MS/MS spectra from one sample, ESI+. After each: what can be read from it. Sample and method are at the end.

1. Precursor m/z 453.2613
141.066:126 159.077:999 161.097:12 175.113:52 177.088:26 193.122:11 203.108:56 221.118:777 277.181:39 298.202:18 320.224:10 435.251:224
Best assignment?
Precursor loses H2O to 435.251. Tentative formulas, best first: C23H37N2O7+, score 0.52; C26H38NaO5+, score 0.12. If right, neutral C23H36N2O7, [M+H]+. RT = 223 s

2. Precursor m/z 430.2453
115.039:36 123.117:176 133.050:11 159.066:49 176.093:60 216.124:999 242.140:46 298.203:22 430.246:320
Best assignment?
Likely COC(=O)CCC(=O)OCCN1C(C)(C)CC(OC(=O)CCC(=O)OC)CC1(C)C (C21H35NO8, [M+H]+). Confidence 0.76. RT = 223 s.
Ranked candidates for C21H35NO8 [M+H]+: COC(=O)CCC(=O)OCCN1C(C)(C)CC(OC(=O)CCC(=O)OC)CC1(C)C: 76% | other: 24%

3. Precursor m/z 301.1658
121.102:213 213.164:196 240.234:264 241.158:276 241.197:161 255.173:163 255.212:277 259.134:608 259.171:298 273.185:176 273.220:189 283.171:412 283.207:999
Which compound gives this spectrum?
Precursor loses C6H12O6 to 121.102. Best ion formula, uncertain: C15H25O6+. The call may need more than this one scan. RT = 224 s

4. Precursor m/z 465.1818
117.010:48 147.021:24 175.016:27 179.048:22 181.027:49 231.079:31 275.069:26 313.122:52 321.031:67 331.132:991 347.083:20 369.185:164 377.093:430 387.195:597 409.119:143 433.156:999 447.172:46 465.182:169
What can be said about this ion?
Precursor loses CH4O to 433.156, C4H8 to 409.119. Tentative formulas, best first: C27H30O5P+, score 0.11; C21H29N4O6S+, score 0.11. RT = 230 s

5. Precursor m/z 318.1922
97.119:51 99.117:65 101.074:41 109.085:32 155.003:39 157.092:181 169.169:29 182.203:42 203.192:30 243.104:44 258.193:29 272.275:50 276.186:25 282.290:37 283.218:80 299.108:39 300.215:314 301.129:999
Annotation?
Composition C15H28NO6+; not identified further. This scan alone may not settle the call. RT = 231 s

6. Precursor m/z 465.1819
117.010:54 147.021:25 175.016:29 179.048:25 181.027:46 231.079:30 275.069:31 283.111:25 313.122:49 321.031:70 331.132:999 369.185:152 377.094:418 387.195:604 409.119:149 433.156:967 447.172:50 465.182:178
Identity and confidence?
Precursor loses CH4O to 433.156, C4H8 to 409.119. Tentative formulas, best first: C27H30O5P+, score 0.12. RT = 239 s

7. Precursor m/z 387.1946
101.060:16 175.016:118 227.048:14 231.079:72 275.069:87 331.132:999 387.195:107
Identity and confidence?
Precursor loses C4H8 to 331.132. Tentative formulas, best first: C18H31N2O5S+, score 0.16; C19H32O6P+, score 0.15. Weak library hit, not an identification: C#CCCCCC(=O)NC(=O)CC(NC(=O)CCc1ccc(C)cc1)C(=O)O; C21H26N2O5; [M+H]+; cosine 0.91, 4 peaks. RT = 240 s

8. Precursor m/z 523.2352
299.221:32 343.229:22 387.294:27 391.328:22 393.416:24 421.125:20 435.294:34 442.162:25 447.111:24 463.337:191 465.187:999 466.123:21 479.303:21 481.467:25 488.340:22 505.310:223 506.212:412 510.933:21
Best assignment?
Tentative formulas, best first: C28H35N4O4S+, score 0.25. RT = 243 s

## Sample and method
Sample origin: Homo sapiens
MS platform: LTQ Velos ETD
Method: LC-MS/MS lipidomics, positive mode
Material: cerebrospinal fluid
Clinical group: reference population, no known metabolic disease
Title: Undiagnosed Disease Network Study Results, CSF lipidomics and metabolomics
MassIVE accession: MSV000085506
